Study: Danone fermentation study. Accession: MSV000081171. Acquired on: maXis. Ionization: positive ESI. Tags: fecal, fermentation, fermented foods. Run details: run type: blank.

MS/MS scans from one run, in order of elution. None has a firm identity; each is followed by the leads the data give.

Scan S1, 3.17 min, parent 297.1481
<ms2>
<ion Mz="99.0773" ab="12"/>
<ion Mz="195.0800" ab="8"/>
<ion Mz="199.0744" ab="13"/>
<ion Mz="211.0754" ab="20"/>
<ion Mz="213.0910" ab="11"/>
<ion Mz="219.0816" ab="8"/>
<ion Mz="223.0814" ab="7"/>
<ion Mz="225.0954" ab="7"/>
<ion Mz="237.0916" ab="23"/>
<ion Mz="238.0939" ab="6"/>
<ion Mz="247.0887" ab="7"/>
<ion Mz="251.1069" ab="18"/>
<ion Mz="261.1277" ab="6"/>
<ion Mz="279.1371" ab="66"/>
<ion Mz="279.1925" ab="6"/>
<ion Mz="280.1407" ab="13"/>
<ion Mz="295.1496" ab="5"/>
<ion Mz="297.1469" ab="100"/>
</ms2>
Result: C19H21O3+; most likely C19H20O3 as [M+H]+. No structure assigned.
Peaks:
  195.0800 C14H11O+
  199.0744 C13H11O2+ (loss of C6H10O)
  211.0754 C14H11O2+ (loss of C5H10O)
  213.0910 C14H13O2+ (loss of C5H8O)
  237.0916 C16H13O2+ (loss of C3H8O)
  251.1069 C17H15O2+ (loss of C2H6O)
  261.1277 C19H17O+ (loss of 2 H2O)
  279.1371 C19H19O2+ (loss of H2O)
  297.1469 precursor

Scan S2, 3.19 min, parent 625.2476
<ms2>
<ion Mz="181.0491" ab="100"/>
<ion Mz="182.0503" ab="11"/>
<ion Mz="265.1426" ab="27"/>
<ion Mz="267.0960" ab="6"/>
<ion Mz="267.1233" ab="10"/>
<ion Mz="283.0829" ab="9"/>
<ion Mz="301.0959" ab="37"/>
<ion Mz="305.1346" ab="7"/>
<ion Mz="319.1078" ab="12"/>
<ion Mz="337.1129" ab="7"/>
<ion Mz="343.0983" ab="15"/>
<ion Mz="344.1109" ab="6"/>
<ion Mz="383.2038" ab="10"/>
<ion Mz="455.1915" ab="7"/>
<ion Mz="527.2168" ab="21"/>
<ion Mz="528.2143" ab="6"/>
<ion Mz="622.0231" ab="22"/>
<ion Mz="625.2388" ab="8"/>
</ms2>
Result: Tentative composition C30H41O14+. A better scan would help confirm this.
Candidates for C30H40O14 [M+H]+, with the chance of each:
  COc1cc(C(=O)OCC2OC(OC3CC4(C)COC(C)(C3)C4(O)C=CC(C)=CC(=O)O)C(O)C(O)C2O)cc(OC)c1O (0.24)
  something else (0.76)
Peaks:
  181.0491 C9H9O4+
  265.1426 C15H21O4+
  267.1233 C14H19O5+
  337.1129 C13H21O10+
  383.2038 C20H31O7+
  455.1915 C22H31O10+

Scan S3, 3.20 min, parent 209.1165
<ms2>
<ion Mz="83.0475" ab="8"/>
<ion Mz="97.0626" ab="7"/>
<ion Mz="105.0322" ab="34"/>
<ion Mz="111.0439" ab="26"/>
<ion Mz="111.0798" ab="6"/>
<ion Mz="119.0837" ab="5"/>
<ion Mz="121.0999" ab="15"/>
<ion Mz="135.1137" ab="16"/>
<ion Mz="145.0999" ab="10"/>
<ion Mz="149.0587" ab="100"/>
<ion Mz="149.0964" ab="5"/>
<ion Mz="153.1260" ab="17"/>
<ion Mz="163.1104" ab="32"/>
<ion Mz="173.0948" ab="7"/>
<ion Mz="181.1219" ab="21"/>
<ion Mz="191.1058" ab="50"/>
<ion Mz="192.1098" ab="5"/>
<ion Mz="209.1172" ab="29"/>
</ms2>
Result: C12H17O3+; most likely C12H16O3 as [M+H]+. No structure assigned. A better scan would help confirm this.
Peaks:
  111.0439 C6H7O2+ (loss of C6H10O)
  111.0798 C7H11O+ (loss of C5H6O2)
  149.0587 C9H9O2+ (loss of C3H8O)
  149.0964 C10H13O+ (loss of C2H4O2)
  173.0948 C12H13O+ (loss of 2 H2O)
  181.1219 C11H17O2+ (loss of CO)
  191.1058 C12H15O2+ (loss of H2O)
  209.1172 precursor

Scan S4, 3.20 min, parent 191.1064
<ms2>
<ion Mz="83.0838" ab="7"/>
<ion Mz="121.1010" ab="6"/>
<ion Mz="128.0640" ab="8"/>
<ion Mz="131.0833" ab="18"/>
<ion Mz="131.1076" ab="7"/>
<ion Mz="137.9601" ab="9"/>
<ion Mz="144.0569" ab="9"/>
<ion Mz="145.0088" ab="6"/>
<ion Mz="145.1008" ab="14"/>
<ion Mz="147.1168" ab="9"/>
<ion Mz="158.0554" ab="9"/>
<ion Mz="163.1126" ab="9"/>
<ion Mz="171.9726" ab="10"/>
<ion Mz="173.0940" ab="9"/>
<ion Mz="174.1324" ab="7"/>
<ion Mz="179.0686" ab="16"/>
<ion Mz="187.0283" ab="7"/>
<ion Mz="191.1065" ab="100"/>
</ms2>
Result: Ion formula C12H15O2+; adduct and structure open.

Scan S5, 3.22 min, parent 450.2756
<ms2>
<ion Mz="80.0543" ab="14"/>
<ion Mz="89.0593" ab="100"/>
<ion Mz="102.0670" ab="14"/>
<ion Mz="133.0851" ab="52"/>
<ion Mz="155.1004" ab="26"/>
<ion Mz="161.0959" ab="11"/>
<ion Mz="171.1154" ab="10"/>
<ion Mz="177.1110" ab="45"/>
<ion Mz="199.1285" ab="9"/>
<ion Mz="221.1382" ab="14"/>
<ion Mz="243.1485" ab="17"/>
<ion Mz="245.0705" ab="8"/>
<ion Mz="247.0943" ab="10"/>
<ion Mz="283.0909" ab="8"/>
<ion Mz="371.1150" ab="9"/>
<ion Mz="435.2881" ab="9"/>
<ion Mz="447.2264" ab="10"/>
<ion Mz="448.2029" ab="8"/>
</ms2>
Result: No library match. No confident formula. By mass alone: 89.0593 C4H9O2+. Often a marker: 89.0593 (polyethylene glycol unit); isomers are possible.

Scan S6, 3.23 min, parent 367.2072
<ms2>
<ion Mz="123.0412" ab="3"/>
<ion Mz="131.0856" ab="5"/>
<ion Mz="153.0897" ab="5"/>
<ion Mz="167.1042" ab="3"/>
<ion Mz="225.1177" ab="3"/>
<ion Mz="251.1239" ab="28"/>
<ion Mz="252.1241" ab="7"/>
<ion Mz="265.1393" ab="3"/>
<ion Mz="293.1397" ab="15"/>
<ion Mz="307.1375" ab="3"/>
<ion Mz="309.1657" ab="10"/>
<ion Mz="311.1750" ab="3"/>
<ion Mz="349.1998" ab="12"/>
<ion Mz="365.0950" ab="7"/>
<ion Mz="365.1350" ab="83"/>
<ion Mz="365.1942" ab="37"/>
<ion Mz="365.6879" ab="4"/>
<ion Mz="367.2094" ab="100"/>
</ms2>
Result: Tentative composition C18H32NaO6+. A better scan would help confirm this.

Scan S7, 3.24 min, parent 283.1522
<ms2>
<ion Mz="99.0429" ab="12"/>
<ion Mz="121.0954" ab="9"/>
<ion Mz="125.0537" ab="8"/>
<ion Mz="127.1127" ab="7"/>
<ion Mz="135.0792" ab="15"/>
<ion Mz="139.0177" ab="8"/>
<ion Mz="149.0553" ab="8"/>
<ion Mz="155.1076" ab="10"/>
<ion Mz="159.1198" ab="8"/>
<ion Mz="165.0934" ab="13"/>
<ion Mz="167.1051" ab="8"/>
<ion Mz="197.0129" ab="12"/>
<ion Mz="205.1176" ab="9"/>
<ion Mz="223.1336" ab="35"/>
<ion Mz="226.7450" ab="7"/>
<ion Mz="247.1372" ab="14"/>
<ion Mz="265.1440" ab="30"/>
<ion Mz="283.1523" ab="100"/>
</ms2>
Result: Tentative composition C15H23O5+. A better scan would help confirm this.

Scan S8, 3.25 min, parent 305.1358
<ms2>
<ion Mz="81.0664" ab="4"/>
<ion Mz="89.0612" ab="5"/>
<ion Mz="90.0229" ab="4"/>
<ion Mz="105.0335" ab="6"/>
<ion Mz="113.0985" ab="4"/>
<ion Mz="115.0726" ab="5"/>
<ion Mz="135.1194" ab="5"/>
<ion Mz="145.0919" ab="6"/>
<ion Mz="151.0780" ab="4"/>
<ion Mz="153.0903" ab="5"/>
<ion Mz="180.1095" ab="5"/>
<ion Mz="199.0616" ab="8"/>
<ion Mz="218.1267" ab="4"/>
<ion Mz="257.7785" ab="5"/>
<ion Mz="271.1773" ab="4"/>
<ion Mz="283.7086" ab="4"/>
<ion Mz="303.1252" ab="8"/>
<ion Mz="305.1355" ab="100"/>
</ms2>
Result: Tentative composition C15H22NaO5+. A better scan would help confirm this.

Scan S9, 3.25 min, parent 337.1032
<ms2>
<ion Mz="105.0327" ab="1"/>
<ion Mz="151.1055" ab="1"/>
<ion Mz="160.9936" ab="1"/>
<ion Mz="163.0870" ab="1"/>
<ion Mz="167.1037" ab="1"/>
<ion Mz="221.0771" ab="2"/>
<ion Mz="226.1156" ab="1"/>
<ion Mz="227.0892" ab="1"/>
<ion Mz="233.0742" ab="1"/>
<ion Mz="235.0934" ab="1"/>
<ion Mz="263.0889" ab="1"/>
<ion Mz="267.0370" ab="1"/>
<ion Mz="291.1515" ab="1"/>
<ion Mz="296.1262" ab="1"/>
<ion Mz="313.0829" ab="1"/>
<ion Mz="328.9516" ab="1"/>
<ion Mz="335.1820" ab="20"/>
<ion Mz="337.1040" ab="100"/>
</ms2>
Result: Tentative composition C18H18NaO5+. A better scan would help confirm this.

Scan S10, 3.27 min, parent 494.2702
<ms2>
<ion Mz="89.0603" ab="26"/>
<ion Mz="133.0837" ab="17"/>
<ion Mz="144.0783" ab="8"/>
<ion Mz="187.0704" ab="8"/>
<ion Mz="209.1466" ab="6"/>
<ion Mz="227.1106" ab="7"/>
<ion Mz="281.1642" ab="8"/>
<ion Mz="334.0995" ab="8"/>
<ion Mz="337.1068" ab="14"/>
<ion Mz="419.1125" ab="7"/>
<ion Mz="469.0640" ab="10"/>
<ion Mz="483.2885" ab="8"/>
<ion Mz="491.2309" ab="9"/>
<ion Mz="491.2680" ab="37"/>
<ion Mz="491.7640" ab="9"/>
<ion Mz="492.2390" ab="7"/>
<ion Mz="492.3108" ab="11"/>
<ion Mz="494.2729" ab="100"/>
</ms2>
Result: Tentative composition C24H41NNaO8+. This ion alone may not settle the call.

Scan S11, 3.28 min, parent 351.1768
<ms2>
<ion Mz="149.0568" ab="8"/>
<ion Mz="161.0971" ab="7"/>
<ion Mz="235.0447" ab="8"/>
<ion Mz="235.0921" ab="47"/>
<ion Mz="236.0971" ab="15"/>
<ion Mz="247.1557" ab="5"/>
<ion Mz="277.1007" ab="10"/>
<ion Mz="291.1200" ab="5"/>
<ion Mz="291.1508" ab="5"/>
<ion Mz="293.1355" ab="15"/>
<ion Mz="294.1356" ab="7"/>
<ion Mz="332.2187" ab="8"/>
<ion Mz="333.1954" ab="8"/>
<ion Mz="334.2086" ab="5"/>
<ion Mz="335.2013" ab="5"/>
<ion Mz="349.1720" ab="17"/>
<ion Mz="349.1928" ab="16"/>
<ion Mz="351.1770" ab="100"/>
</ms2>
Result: Tentative composition C17H28NaO6+. A better scan would help confirm this.

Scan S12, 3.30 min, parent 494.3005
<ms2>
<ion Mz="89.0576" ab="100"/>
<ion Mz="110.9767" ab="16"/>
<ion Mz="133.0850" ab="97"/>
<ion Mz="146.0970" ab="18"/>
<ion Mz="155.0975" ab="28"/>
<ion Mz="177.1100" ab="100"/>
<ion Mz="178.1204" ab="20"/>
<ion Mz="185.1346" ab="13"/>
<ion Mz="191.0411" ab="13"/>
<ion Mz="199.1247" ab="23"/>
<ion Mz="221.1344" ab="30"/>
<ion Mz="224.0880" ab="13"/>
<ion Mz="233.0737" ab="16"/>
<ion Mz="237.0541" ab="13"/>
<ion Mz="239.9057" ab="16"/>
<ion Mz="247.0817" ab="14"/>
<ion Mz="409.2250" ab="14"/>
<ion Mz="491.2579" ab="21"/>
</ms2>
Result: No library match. No confident formula. By mass alone: 146.0970 C10H12N+.

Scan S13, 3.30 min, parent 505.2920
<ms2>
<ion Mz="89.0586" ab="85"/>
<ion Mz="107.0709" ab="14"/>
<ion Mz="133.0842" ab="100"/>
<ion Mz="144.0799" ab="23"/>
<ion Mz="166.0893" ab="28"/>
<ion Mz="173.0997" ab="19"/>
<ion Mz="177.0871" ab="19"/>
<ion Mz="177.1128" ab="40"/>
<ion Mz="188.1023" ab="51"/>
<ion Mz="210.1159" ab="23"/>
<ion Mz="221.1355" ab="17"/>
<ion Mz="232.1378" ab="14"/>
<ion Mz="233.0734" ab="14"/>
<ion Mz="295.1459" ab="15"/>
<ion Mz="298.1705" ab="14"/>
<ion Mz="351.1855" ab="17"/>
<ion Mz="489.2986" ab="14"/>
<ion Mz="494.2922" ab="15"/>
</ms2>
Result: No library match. No confident formula. By mass alone: 144.0799 C10H10N+, 107.0709 C4H11O3+.

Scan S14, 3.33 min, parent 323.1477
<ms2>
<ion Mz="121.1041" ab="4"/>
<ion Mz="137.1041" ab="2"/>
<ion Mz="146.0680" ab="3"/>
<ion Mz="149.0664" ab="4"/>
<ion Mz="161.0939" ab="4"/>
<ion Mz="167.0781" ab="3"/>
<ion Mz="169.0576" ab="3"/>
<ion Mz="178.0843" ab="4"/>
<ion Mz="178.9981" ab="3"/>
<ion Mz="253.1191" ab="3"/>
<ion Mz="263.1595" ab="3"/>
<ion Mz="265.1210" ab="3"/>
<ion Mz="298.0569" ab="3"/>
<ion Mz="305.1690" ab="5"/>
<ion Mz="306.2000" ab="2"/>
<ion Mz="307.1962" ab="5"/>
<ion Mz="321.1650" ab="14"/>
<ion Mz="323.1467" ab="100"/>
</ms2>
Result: Tentative composition C15H24NaO6+. The call may need more than this one scan.

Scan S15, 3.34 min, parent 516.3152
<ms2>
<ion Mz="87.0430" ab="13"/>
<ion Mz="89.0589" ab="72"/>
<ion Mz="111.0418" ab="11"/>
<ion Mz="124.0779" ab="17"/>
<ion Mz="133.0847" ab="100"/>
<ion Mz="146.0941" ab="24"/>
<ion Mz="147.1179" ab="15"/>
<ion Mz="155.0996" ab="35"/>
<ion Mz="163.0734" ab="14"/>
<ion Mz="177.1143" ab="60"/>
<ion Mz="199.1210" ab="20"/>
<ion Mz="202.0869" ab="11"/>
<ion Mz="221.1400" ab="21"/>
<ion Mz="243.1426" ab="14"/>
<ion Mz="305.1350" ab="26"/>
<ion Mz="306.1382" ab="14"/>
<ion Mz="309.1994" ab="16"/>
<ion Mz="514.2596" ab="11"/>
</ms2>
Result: Tentative composition C26H46NO9+. A better scan would help confirm this.

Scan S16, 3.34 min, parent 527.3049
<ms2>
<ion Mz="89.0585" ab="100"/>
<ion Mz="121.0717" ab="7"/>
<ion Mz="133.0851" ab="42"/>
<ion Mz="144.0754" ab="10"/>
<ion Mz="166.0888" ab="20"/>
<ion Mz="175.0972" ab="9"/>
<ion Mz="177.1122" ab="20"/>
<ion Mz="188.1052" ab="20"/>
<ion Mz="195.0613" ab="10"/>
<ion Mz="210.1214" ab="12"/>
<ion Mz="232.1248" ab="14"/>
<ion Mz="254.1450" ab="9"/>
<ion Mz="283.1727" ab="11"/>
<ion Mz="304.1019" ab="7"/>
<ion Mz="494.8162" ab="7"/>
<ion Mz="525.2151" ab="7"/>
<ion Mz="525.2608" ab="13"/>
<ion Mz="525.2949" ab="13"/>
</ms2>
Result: Tentative composition C24H47O12+. A better scan would help confirm this.

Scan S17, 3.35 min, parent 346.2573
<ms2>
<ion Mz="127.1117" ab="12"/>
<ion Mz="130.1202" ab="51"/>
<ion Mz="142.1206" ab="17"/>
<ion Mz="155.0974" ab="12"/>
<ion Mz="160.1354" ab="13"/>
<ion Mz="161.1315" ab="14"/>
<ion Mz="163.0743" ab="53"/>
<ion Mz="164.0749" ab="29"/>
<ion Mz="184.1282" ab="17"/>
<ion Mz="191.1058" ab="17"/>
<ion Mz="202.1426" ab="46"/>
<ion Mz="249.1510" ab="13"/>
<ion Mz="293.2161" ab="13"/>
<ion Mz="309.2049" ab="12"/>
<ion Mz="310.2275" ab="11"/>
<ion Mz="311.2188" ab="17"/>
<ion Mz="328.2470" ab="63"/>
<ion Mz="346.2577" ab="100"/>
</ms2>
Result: Tentative composition C18H36NO5+. A better scan would help confirm this.

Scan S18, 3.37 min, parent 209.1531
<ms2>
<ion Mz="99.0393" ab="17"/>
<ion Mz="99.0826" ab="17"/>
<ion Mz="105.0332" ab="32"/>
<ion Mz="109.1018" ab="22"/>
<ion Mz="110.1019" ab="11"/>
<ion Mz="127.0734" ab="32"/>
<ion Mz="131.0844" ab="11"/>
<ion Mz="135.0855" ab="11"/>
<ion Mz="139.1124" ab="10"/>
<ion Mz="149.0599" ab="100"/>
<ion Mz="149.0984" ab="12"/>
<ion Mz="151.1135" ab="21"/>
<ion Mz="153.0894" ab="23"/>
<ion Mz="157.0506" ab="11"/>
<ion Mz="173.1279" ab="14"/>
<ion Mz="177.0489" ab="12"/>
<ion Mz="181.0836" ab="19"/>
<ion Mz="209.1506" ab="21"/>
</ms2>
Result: Tentative composition C13H21O2+. Some main peaks are unassigned, so the spectrum may be mixed.

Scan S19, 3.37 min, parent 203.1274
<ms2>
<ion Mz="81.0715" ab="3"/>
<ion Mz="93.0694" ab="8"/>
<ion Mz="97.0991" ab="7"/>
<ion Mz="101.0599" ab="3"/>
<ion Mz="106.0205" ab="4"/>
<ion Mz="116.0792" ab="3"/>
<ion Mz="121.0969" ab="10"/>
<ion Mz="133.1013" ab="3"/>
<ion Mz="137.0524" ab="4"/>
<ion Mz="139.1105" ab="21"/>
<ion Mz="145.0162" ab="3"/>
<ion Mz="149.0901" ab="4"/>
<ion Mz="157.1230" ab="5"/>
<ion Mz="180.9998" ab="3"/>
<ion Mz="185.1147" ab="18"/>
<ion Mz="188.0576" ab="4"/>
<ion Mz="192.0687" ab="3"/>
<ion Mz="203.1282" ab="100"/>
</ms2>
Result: C10H19O4+; most likely C10H18O4 as [M+H]+. No structure assigned.

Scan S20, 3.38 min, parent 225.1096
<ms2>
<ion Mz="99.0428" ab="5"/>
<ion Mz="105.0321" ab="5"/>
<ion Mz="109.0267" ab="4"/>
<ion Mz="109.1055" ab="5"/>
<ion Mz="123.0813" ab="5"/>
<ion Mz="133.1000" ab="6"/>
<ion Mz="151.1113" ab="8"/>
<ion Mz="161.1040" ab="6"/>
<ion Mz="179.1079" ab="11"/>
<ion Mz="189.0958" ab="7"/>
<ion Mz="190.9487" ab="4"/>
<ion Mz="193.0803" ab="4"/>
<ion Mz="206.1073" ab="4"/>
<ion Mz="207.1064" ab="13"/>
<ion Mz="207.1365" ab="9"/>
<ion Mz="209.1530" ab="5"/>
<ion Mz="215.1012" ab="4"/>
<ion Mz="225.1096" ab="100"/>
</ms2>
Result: Ion formula C10H18NaO4+; adduct and structure open. This ion alone may not settle the call.

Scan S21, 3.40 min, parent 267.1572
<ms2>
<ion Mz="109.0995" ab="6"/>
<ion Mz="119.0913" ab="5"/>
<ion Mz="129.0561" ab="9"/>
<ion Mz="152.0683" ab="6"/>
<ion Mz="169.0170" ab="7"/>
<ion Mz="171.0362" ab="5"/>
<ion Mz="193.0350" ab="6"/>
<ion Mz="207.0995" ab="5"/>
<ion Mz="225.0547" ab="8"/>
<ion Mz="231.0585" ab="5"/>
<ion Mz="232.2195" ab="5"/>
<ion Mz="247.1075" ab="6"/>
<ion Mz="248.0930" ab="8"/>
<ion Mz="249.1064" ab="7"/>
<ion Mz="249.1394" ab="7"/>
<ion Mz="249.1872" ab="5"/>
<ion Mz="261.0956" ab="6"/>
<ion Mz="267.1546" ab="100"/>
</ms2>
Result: Tentative composition C13H24NaO4+. A better scan would help confirm this.

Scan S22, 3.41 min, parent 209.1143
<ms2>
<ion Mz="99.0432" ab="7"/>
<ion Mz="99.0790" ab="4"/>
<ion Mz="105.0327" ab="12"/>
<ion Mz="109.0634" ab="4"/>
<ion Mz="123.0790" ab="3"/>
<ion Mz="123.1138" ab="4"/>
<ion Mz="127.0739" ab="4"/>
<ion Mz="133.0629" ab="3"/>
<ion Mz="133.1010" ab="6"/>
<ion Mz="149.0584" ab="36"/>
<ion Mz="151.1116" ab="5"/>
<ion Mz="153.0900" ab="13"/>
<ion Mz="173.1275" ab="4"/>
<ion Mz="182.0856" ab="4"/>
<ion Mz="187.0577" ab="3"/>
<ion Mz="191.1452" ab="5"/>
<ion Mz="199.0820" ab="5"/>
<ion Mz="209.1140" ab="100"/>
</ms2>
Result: Tentative composition C10H18NaO3+. A better scan would help confirm this.

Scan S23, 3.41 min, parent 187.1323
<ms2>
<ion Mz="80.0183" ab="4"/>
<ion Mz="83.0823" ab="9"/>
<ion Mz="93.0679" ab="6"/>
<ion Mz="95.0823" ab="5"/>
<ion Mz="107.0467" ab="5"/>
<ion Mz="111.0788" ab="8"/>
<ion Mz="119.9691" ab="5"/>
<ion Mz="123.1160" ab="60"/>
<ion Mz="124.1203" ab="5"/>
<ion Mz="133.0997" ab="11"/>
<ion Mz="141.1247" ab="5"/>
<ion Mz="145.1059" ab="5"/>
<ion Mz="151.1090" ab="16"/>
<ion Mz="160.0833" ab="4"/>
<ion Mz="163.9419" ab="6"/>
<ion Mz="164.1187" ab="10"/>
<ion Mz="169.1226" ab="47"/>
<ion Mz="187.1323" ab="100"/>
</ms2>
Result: C10H19O3+; most likely C10H18O3 as [M+H]+. No structure assigned.
Candidates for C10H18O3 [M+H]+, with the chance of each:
  5-[(1R)-1-hydroxy-3-methylbutyl]-3-methyloxolan-2-one, CC(C)CC(O)C1CC(C)C(=O)O1 (0.16)
  3-butyl-4-[(2R)-2-hydroxypropyl]oxetan-2-one, CCCCC1C(=O)OC1CC(C)O (0.15)
  3-(3-hydroxypentan-3-yl)-5-methyloxolan-2-one, CCC(O)(CC)C1CC(C)OC1=O (0.08)
  something else (0.61)
Peaks:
  123.1160 C9H15+ (loss of CH2O2 + H2O)
  169.1226 C10H17O2+ (loss of H2O)
  187.1323 precursor

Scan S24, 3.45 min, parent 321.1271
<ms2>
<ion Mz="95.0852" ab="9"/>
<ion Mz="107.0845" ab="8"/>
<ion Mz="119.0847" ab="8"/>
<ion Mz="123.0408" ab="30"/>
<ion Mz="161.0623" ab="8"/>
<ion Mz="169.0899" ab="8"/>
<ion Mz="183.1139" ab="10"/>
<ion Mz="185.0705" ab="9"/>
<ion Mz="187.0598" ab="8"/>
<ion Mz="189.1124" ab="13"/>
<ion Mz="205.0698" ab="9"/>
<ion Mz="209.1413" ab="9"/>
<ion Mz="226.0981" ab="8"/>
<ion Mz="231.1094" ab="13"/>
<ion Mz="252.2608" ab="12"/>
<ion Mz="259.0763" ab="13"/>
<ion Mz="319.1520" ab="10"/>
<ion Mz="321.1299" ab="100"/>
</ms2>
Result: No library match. No confident formula. By mass alone: 119.0847 C9H11+, 107.0845 C8H11+, 95.0852 C7H11+.

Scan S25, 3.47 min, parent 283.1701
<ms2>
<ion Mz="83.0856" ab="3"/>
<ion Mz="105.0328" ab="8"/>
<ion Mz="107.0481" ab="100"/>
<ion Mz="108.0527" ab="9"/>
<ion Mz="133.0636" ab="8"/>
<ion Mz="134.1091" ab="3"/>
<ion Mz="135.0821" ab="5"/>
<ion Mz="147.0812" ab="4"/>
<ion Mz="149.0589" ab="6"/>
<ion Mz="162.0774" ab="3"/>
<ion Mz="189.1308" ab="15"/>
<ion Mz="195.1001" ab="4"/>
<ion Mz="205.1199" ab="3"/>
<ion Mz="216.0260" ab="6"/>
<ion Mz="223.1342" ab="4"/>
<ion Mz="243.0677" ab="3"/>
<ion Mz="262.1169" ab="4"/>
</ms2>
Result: Ion formula C19H23O2+; adduct and structure open. A better scan would help confirm this.
Peaks:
  105.0328 C7H5O+
  107.0481 C7H7O+
  133.0636 C9H9O+
  149.0589 C9H9O2+
